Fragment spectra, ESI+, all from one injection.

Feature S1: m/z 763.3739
101.060 (Intensität 3),
103.039 (Intensität 4),
109.028 (Intensität 38) "C6H5O2+",
109.065 (Intensität 2),
109.101 (Intensität 3),
111.080 (Intensität 4),
113.060 (Intensität 4),
115.075 (Intensität 2),
117.055 (Intensität 3),
121.101 (Intensität 3),
123.041 (Intensität 4),
123.080 (Intensität 5) "C8H11O+",
127.039 (Intensität 100) "C6H7O3+",
128.042 (Intensität 4),
131.070 (Intensität 11) "C6H11O3+",
155.107 (Intensität 2),
169.049 (Intensität 10) "C8H9O4+",
183.065 (Intensität 7) "C9H11O4+",
187.060 (Intensität 5) "C8H11O5+",
197.081 (Intensität 41) "C10H13O4+",
211.096 (Intensität 2),
215.091 (Intensität 11) "C10H15O5+",
257.102 (Intensität 3),
271.117 (Intensität 4) "C13H19O6+",
283.019 (Intensität 3),
285.133 (Intensität 50) "C14H21O6+",
286.137 (Intensität 3),
299.150 (Intensität 4),
315.323 (Intensität 3),
315.338 (Intensität 3),
315.353 (Intensität 3),
315.368 (Intensität 3),
327.289 (Intensität 2),
419.010 (Intensität 3),
437.024 (Intensität 3),
609.544 (Intensität 3)
Annotation: Ion formula probably C36H59O17+. Confidence 0.53. tR 462 s.

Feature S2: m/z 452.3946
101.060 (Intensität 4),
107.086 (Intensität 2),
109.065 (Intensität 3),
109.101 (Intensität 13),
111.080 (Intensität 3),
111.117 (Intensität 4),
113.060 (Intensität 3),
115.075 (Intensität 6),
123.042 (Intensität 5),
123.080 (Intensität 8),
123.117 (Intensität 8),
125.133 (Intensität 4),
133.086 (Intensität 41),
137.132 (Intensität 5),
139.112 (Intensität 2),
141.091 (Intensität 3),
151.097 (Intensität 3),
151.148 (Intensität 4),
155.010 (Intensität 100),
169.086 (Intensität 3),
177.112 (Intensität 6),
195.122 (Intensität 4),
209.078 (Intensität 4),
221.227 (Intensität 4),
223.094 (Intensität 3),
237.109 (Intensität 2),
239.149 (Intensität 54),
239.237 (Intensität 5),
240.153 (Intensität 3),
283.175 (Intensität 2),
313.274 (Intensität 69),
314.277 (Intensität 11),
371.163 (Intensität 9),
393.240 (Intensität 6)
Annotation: Ion formula probably C24H54NO6+. A better scan would help confirm this. Much of the strong signal is not assigned to this ion. tR 469 s.

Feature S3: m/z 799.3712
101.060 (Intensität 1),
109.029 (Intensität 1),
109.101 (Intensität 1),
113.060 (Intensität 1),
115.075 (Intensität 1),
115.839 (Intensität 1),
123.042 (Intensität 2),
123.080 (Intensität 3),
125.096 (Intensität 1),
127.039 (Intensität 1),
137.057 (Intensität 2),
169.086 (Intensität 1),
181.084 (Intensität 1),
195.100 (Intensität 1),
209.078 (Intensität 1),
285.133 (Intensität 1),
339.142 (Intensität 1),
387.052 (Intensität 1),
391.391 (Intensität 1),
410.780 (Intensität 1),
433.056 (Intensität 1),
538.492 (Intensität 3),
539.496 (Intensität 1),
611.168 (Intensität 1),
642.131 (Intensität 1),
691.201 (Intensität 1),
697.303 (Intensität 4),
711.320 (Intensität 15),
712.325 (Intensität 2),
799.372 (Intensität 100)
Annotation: Fragments with one fitting formula: 169.086 C9H13O3+, 127.039 C6H7O3+, 125.096 C8H13O+, 123.080 C8H11O+, 115.075 C6H11O2+, 113.060 C6H9O2+, 109.101 C8H13+, 109.029 C6H5O2+, 101.060 C5H9O2+. tR 476 s.

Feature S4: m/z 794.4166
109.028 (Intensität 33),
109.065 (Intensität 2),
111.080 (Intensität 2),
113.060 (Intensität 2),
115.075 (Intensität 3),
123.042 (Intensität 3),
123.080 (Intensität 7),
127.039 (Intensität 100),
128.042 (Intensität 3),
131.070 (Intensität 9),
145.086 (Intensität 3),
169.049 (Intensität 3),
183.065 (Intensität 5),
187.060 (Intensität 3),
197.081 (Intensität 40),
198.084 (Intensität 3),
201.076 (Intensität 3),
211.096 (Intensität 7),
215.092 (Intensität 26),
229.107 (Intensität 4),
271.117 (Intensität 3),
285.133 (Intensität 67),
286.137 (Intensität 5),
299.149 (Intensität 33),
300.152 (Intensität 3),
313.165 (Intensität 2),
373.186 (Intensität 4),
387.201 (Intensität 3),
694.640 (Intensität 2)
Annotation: Fragments with one fitting formula: 131.070 C6H11O3+, 127.039 C6H7O3+, 123.080 C8H11O+, 109.028 C6H5O2+. tR 469 s.

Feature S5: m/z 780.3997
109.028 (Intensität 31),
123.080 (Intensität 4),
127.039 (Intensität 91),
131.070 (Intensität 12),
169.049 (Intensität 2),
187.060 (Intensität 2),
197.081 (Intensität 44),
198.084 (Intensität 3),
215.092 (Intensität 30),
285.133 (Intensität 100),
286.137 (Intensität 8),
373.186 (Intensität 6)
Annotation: Fragments with one fitting formula: 131.070 C6H11O3+, 127.039 C6H7O3+, 109.028 C6H5O2+. tR 460 s.

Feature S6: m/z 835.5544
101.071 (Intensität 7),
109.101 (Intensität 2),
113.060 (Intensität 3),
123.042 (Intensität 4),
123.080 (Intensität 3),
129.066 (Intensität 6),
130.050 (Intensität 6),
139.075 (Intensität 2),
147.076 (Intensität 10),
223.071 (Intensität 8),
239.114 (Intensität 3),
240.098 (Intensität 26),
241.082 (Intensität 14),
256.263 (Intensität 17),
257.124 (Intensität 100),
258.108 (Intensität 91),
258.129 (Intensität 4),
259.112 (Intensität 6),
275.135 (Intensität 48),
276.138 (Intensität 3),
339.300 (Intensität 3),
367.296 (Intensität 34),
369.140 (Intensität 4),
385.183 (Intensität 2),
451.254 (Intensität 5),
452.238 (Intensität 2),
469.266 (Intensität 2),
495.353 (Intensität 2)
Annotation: Fragments with one fitting formula: 147.076 C5H11N2O3+, 130.050 C5H8NO3+, 129.066 C5H9N2O2+, 101.071 C4H9N2O+. tR 449 s.

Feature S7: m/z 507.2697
123.080 (Intensität 2),
136.039 (Intensität 6),
164.034 (Intensität 16),
176.992 (Intensität 19) "C3H7NaO5P+",
182.045 (Intensität 3),
195.003 (Intensität 54) "C3H9NaO6P+",
209.092 (Intensität 3),
237.087 (Intensität 100) "C7H19NaO5P+",
238.091 (Intensität 8),
247.072 (Intensität 2),
265.082 (Intensität 51) "C8H19NaO6P+",
266.086 (Intensität 5),
269.040 (Intensität 4),
313.274 (Intensität 25) "C19H37O3+",
314.277 (Intensität 3),
353.266 (Intensität 3),
415.222 (Intensität 12) "C19H37NaO6P+ (C3H8O3 lost)",
433.233 (Intensität 3),
489.259 (Intensität 8) "C22H43NaO8P+ (H2O lost)",
507.269 (Intensität 41) "precursor"
Annotation: Probably LPG 16:0, C22H45O9P, as [M+Na]+. A better scan would help confirm this. Confidence 0.82. tR 455 s.

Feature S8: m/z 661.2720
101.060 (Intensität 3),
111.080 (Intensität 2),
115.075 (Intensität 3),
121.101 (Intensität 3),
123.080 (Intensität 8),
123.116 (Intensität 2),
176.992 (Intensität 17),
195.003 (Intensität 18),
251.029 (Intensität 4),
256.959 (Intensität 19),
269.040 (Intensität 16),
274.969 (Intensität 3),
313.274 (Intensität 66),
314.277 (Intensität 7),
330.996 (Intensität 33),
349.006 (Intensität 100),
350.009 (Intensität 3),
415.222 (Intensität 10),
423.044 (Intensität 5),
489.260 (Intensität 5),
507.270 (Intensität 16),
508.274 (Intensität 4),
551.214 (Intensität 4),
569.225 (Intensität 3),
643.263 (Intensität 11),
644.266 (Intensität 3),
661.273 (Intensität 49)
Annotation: Neutral losses: H2O to 643.263. Fragments with one fitting formula: 123.080 C8H11O+. tR 451 s.

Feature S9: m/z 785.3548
101.060 (Intensität 1) "C5H9O2+",
104.865 (Intensität 1),
109.028 (Intensität 1) "C6H5O2+",
111.081 (Intensität 1) "C7H11O+",
113.060 (Intensität 1) "C6H9O2+",
116.927 (Intensität 1),
123.042 (Intensität 3) "C5H8NaO2+",
123.080 (Intensität 1) "C8H11O+",
126.088 (Intensität 1),
127.039 (Intensität 2) "C6H7O3+",
137.057 (Intensität 1) "C6H10NaO2+",
148.180 (Intensität 1),
181.084 (Intensität 1) "C8H14NaO3+",
195.099 (Intensität 1) "C9H16NaO3+",
197.080 (Intensität 1) "C10H13O4+",
200.120 (Intensität 1),
200.162 (Intensität 1),
209.079 (Intensität 1) "C9H14NaO4+",
211.094 (Intensität 1) "C9H16NaO4+",
253.105 (Intensität 1) "C11H18NaO5+",
285.133 (Intensität 1) "C14H21O6+",
290.922 (Intensität 1),
292.050 (Intensität 1),
309.369 (Intensität 1),
413.178 (Intensität 1) "C18H30NaO9+",
524.478 (Intensität 1),
539.213 (Intensität 1) "C26H35O12+",
549.799 (Intensität 1),
568.746 (Intensität 1),
609.255 (Intensität 2),
611.266 (Intensität 1) "C28H44NaO13+",
697.304 (Intensität 17),
698.308 (Intensität 2),
785.357 (Intensität 100) "precursor"
Annotation: Ion formula probably C36H58NaO17+. Confidence 0.53. tR 467 s.

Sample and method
Source: Streptomyces sp.
Instrument: Q Exactive
Extract: methanol
Material: culture extract
Method: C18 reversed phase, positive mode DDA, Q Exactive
Time: 14 days
Medium: ISP-2 agar
Study: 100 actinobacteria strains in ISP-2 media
